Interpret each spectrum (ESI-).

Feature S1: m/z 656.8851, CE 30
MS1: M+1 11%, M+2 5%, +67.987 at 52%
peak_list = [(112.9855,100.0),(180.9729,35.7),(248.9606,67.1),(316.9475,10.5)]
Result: Likely inorganic or metal-containing ion. Estimated probability 0.80. It comes off at 14.2 min.

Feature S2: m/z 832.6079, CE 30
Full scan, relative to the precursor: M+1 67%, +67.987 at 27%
peak_list = [(178.1929,6.8),(271.2326,7.6),(281.2486,100.0,"C18H33O2-"),(283.2657,26.4,"C18H35O2-"),(349.2579,6.7,"C18H37O6-"),(358.7697,7.5),(470.7694,7.2),(734.4752,7.6),(766.2319,7.7),(772.6428,9.6)]
Result: Ion C45H87NO10P-, likely [M+HCOO]- of C44H86NO8P; structure open. A better scan would help confirm this. Estimated probability 0.76. It comes off at 14.3 min.

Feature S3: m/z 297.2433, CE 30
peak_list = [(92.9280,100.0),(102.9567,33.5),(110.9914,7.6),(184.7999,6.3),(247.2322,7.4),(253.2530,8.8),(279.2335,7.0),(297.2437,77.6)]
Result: Likely inorganic or metal-containing ion. Estimated probability 0.80. The spectrum may be mixed. It comes off at 14.3 min.

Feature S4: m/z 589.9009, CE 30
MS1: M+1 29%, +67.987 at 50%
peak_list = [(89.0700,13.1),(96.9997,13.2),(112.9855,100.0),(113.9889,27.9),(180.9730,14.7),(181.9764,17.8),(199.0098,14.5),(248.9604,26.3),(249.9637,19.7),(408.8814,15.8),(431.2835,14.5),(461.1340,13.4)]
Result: Likely inorganic or metal-containing ion. Estimated probability 0.80. It comes off at 14.2 min.

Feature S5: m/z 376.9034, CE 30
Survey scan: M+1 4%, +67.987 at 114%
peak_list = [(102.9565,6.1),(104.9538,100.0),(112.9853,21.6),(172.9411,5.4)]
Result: Likely inorganic or metal-containing ion. Estimated probability 0.80. It comes off at 14.3 min.

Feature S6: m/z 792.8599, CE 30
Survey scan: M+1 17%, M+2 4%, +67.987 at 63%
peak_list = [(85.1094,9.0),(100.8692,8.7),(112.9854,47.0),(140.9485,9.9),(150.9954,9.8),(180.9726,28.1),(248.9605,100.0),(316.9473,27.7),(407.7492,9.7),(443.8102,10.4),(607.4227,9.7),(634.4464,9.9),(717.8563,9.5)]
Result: Probably not a sample metabolite as such: salt cluster ion, C12H8O20F6Na9-. Estimated probability 0.64. It comes off at 14.2 min.

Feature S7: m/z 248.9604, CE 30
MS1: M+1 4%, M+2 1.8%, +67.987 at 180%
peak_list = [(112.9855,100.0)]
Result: Likely inorganic or metal-containing ion. Estimated probability 0.65. It comes off at 14.2 min.

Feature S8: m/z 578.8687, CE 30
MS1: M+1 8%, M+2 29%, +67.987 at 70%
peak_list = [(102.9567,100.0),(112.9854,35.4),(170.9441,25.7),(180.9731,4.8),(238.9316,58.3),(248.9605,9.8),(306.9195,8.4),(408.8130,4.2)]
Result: Likely inorganic or metal-containing ion. Estimated probability 0.80. It comes off at 14.2 min.

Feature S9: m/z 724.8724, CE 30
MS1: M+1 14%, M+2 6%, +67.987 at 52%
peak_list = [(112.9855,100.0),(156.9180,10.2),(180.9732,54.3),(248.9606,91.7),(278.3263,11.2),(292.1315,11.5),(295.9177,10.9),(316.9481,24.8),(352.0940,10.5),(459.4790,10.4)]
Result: Probably not a sample metabolite as such: salt cluster ion, C11H7O18F6Na8-. Estimated probability 0.87. It comes off at 14.3 min.

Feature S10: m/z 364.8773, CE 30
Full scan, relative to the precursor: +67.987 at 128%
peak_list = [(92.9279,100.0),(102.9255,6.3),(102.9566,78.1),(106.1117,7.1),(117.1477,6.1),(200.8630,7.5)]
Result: Likely inorganic or metal-containing ion. Estimated probability 0.65. It comes off at 14.3 min.

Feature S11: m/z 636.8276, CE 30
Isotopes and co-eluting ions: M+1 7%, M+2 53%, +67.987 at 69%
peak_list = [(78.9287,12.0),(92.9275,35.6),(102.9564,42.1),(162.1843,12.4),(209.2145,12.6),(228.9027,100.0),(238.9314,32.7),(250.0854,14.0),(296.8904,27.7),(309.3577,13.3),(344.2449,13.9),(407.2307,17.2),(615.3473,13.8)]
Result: Likely inorganic or metal-containing ion. Estimated probability 0.80. It comes off at 14.2 min.

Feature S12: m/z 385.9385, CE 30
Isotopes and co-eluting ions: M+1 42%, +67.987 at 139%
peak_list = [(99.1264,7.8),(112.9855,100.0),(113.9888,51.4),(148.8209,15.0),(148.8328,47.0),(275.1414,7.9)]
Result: Likely inorganic or metal-containing ion. Estimated probability 0.80. It comes off at 14.2 min.

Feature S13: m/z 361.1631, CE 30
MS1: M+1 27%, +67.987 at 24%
peak_list = [(89.0243,15.8,"C3H5O3-"),(99.0535,8.1),(140.9240,7.1),(220.1470,13.4,"C14H20O2-•"),(221.1548,66.5,"C14H21O2-"),(236.1054,100.0,"C13H16O4-•")]
Result: Tentatively CC(C)(C)C1=CC(O)(CCC(=O)O)C=C(C(C)(C)C)C1=O (C17H26O4, [M-H+HCOONa]-). Another ion of the same compound would help confirm this. Estimated probability 0.58. It comes off at 14.2 min.

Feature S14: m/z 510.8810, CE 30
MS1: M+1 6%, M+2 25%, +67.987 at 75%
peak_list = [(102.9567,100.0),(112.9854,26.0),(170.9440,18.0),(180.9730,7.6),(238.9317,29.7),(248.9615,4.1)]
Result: Likely inorganic or metal-containing ion. Estimated probability 0.80. It comes off at 14.3 min.

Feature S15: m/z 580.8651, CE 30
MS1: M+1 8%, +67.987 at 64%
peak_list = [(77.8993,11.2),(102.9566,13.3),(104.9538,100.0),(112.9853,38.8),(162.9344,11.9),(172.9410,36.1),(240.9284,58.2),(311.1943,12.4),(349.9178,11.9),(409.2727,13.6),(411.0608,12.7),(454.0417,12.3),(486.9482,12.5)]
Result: Likely inorganic or metal-containing ion. Estimated probability 0.80. It comes off at 14.2 min.

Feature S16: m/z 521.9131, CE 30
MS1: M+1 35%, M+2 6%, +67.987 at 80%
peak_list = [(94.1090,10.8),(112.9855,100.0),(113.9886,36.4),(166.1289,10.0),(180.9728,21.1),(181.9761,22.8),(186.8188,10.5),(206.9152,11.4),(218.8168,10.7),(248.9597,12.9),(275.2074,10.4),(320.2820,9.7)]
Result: Likely inorganic or metal-containing ion. Estimated probability 0.80. It comes off at 14.2 min.

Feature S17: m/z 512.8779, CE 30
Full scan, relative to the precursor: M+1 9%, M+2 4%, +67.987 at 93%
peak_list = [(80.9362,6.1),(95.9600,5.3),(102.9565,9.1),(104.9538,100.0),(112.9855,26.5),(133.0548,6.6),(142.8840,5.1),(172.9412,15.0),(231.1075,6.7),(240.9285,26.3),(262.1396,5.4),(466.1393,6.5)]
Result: Likely inorganic or metal-containing ion. Estimated probability 0.80. It comes off at 14.3 min.

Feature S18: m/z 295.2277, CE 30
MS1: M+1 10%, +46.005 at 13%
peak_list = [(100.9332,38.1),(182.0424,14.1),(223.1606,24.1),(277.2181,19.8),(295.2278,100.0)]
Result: Tentative composition C18H31O3-. It comes off at 14.2 min.

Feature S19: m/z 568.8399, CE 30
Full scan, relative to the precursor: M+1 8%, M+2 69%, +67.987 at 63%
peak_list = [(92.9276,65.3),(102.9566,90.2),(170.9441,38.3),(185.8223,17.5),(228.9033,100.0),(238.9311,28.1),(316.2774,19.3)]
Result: Likely inorganic or metal-containing ion. Estimated probability 0.80. It comes off at 14.3 min.

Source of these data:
Organism: Helicoverpa armigera
MS platform: Thermo Fusion Tribrid Orbitrap
Study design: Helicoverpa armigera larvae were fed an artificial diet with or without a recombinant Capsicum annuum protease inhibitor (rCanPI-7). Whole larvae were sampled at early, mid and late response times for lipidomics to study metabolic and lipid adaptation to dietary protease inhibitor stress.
This injection: medium: artificial diet; time: late response (48 h); material: whole larvae; method: negative mode; treatment: artificial diet (control)
Dataset: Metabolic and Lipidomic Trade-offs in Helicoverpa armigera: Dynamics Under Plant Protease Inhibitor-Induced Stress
